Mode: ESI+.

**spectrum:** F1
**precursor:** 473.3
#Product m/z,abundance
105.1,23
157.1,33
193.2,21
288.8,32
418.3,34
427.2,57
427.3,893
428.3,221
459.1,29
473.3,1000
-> Tentative composition C26H42NaO6+. A better scan would help confirm this. Estimated probability 0.70. RT = 282 s

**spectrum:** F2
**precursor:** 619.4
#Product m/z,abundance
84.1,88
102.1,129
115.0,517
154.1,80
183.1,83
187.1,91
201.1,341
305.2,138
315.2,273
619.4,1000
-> Ion C27H51N6O10+, likely [M+H]+ of C27H50N6O10; structure open. Class: Fatty Acyls. Estimated probability 0.79. RT = 127 s

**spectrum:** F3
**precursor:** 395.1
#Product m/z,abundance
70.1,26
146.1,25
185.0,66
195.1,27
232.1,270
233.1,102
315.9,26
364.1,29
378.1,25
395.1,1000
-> Tentatively Syringin, COc1cc(C=CCO)cc(OC)c1OC1OC(CO)C(O)C(O)C1O or a related isomer (C17H24O9, [M+Na]+). Estimated probability 0.58. RT = 119 s

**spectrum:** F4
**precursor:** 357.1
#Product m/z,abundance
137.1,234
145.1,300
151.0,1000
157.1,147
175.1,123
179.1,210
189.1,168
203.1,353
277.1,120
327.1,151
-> Tentative composition C20H21O6+. Estimated probability 0.58. RT = 148 s

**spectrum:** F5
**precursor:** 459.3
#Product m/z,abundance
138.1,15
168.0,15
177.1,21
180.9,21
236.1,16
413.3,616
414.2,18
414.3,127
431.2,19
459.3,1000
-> Tentative composition C25H40NaO6+. Estimated probability 0.61. RT = 260 s

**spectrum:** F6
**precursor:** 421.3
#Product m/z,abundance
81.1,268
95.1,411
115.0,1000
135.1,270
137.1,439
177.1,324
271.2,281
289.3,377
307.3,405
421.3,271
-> Tentative composition C25H41O5+. Estimated probability 0.84. RT = 263 s

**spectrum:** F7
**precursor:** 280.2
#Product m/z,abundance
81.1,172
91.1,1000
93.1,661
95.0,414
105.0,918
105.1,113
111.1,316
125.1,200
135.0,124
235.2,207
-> Tentative composition C16H26NO3+. RT = 166 s

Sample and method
Mass spectrometer: Maxis II HD Bruker q-TOF
Study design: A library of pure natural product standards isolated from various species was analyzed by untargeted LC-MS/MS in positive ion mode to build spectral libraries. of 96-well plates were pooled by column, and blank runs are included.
Sample: run type: standard
Project: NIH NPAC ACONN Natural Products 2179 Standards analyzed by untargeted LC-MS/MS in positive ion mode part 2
